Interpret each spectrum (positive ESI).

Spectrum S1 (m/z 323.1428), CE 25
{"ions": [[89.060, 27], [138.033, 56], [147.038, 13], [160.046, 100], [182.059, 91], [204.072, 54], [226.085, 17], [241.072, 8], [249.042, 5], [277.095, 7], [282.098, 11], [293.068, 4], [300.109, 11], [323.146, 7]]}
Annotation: Reads as iron adduct ion (FeC15H27N2O2+). This scan alone may not settle the call.

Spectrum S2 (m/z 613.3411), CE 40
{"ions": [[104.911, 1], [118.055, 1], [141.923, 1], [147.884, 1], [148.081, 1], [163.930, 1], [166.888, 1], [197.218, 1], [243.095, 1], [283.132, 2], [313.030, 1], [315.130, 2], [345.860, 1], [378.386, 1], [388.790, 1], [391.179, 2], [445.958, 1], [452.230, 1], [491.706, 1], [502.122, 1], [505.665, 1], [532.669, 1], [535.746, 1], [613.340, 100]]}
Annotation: Ion formula probably C26H54NaO14+. This ion alone may not settle the call.

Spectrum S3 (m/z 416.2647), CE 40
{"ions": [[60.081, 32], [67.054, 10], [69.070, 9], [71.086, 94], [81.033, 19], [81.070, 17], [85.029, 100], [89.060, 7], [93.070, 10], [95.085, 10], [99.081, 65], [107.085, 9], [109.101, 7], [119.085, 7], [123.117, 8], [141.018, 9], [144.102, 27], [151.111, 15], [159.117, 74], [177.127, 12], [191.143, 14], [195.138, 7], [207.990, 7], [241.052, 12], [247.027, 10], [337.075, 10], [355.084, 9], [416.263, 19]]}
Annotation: A weak lead: CAR 14:2;O3, C21H37NO7, [M+H]+.
Assigned peaks: m/z 416.263 C21H38NO7+ precursor; m/z 195.138 C12H19O2+; m/z 191.143 C13H19O+; m/z 177.127 C12H17O+; m/z 159.117 C12H15+; m/z 151.111 C10H15O+; m/z 144.102 C7H14NO2+; m/z 141.018 C6H5O4+; m/z 123.117 C9H15+; m/z 119.085 C9H11+; m/z 109.101 C8H13+; m/z 107.085 C8H11+; m/z 99.081 C6H11O+; m/z 95.085 C7H11+; m/z 93.070 C7H9+; m/z 89.060 C4H9O2+; m/z 85.029 C4H5O2+; m/z 81.070 C6H9+; m/z 81.033 C5H5O+; m/z 71.086 C5H11+; m/z 69.070 C5H9+; m/z 67.054 C5H7+; m/z 60.081 C3H10N+

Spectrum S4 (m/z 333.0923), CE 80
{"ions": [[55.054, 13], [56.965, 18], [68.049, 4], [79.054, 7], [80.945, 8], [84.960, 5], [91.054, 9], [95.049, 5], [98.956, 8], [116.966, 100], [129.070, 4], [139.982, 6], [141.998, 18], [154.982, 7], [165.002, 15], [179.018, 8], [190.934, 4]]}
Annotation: Low-mass fragments fit 91.054 C7H7+, 79.054 C6H7+, 55.054 C4H7+. Formula: undetermined. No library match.

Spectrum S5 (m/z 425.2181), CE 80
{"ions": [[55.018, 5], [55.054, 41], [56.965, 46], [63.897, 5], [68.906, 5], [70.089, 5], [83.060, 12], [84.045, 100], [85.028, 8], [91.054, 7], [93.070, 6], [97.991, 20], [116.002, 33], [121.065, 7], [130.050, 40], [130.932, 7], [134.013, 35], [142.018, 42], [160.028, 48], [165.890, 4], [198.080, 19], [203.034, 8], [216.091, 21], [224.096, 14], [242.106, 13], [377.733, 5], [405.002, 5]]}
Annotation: Low-mass fragments fit 130.050 C5H8NO3+, 121.065 C8H9O+, 93.070 C7H9+, 91.054 C7H7+, 85.028 C4H5O2+, 84.045 C4H6NO+, 83.060 C4H7N2+, 55.054 C4H7+, 55.018 C3H3O+. Possible markers: 84.045 (glutamate or glutamine fragment). Formula: undetermined. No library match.

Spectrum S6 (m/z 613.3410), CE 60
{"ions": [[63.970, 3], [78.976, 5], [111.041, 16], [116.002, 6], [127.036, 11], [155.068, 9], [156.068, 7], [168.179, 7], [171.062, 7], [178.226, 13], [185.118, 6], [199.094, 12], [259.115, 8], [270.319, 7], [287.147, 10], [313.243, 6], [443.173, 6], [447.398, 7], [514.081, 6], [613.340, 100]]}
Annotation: [M+Na]+ of C26H54O14, probably HO-PEG13-OH, OCCOCCOCCOCCOCCOCCOCCOCCOCCOCCOCCOCCOCCO. This ion alone may not settle the call.
Assigned peaks: m/z 613.340 C26H54NaO14+ precursor; m/z 443.173 C15H32NaO13+; m/z 287.147 C12H24NaO6+; m/z 259.115 C10H20NaO6+; m/z 199.094 C8H16NaO4+; m/z 185.118 C10H17O3+; m/z 171.062 C6H12NaO4+; m/z 155.068 C6H12NaO3+; m/z 127.036 C4H8NaO3+; m/z 111.041 C4H8NaO2+

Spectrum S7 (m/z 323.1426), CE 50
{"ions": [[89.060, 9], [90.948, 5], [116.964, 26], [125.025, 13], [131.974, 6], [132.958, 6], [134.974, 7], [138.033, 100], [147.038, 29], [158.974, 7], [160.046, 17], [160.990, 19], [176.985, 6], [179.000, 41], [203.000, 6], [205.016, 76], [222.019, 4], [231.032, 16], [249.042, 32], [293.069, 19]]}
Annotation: Reads as iron adduct ion (FeC15H27N2O2+). This scan alone may not settle the call.

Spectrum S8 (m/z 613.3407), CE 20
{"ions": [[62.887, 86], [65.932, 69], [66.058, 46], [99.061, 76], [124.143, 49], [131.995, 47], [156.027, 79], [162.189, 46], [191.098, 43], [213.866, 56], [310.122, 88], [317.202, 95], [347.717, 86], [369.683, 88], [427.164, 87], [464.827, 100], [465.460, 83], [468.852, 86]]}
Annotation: Ion formula probably C26H54NaO14+. This ion alone may not settle the call. Much of the strong signal is not assigned to this ion.

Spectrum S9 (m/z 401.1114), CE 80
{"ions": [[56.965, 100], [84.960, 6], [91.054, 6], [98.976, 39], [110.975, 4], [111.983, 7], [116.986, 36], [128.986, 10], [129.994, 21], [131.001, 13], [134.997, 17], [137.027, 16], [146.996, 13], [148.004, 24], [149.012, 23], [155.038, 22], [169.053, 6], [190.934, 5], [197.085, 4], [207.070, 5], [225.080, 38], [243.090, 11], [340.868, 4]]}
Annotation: Reads as calcium adduct ion (CaC16H25O9+). This scan alone may not settle the call.

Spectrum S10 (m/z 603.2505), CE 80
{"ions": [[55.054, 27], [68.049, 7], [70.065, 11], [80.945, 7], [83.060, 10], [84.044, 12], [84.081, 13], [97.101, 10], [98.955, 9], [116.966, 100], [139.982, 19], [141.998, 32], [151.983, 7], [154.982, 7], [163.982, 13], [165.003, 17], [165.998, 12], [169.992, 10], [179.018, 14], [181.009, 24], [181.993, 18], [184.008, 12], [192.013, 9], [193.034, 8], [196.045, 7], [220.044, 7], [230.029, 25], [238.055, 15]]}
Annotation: Low-mass fragments fit 97.101 C7H13+, 84.081 C5H10N+, 84.044 C4H6NO+, 83.060 C4H7N2+, 70.065 C4H8N+, 68.049 C4H6N+, 55.054 C4H7+. Formula: undetermined. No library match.

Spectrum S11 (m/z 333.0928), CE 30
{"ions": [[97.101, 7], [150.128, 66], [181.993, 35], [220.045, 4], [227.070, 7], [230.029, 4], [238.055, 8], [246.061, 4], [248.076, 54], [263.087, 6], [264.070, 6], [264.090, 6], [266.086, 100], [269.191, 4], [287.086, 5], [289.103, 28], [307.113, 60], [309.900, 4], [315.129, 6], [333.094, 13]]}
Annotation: Neutral losses: CO2 to 289.103. Low-mass fragments fit 97.101 C7H13+. Formula: undetermined. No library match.

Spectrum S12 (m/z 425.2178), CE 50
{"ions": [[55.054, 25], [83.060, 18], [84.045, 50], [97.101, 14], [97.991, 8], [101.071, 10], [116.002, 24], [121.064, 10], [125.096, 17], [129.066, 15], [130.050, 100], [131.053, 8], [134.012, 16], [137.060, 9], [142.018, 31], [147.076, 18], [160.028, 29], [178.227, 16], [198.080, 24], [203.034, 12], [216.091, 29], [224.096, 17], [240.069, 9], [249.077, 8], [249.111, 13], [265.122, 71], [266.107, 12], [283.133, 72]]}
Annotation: Low-mass fragments fit 147.076 C5H11N2O3+, 130.050 C5H8NO3+, 129.066 C5H9N2O2+, 125.096 C8H13O+, 101.071 C4H9N2O+, 97.101 C7H13+, 84.045 C4H6NO+, 83.060 C4H7N2+, 55.054 C4H7+. Possible markers: 84.045 (glutamate or glutamine fragment). Formula: undetermined. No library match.

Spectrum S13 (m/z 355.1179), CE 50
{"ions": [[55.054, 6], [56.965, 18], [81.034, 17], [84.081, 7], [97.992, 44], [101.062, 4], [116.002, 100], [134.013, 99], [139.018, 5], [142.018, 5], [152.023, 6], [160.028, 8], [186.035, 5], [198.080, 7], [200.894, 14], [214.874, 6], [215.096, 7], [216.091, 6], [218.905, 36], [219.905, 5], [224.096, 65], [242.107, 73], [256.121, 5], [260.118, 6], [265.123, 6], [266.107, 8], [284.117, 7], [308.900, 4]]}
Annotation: Ion formula probably C20H19O6+. This ion alone may not settle the call. Much of the strong signal is not assigned to this ion.

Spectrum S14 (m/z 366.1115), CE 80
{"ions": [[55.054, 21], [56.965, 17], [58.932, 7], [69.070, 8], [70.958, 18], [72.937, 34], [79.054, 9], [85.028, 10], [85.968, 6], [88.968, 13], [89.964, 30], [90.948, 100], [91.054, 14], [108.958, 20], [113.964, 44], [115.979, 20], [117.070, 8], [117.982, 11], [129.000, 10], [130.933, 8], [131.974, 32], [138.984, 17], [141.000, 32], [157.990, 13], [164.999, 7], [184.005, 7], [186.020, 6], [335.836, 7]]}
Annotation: Ion formula probably C16H20N3O5S+. This scan alone may not settle the call.

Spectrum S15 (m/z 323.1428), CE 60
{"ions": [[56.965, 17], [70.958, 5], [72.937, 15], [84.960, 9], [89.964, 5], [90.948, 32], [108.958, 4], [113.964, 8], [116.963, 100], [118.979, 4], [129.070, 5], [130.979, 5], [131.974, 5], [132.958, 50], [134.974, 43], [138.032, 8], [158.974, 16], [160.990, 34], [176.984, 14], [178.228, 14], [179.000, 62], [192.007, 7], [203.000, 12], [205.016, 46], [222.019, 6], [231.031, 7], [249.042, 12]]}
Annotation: Reads as iron adduct ion (FeC15H27N2O2+).

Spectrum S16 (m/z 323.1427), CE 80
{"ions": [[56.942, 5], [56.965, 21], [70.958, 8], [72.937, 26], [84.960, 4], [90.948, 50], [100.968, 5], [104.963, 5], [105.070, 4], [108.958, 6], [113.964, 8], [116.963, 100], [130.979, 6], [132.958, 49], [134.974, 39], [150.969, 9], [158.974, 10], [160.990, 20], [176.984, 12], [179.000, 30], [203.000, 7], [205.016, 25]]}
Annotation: Reads as iron adduct ion (FeC15H27N2O2+).

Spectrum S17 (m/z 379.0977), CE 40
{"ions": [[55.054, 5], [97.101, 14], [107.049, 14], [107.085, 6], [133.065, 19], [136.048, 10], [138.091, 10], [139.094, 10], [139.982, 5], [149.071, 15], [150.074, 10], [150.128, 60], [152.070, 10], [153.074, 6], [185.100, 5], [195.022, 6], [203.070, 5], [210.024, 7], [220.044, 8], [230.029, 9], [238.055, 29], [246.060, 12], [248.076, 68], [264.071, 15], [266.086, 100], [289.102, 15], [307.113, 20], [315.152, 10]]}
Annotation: Low-mass fragments fit 152.070 C8H10NO2+, 150.128 C10H16N+, 138.091 C8H12NO+, 107.085 C8H11+, 107.049 C7H7O+, 97.101 C7H13+. Formula: undetermined. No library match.

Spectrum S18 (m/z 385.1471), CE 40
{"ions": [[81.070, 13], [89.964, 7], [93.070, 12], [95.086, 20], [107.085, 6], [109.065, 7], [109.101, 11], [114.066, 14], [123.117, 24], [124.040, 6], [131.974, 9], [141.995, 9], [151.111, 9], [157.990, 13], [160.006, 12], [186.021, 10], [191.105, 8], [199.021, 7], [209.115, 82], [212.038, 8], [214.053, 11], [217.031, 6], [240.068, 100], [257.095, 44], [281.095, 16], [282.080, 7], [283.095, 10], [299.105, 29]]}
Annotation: Likely formula C16H26O9 ([M+Na]+, ion C16H26NaO9+). Much of the strong signal is not assigned to this ion.

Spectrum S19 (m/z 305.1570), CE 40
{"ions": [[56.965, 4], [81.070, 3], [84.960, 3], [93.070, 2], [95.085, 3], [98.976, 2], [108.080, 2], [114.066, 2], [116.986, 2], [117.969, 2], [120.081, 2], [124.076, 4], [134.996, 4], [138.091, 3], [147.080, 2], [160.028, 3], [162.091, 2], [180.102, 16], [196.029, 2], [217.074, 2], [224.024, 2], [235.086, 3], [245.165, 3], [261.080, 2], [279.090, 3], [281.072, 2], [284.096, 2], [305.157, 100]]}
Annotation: Low-mass fragments fit 138.091 C8H12NO+, 124.076 C7H10NO+, 120.081 C8H10N+, 114.066 C4H8N3O+, 108.080 C7H10N+, 95.085 C7H11+, 93.070 C7H9+, 81.070 C6H9+. Formula: undetermined. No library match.

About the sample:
Species named by the depositors: Homo sapiens
Data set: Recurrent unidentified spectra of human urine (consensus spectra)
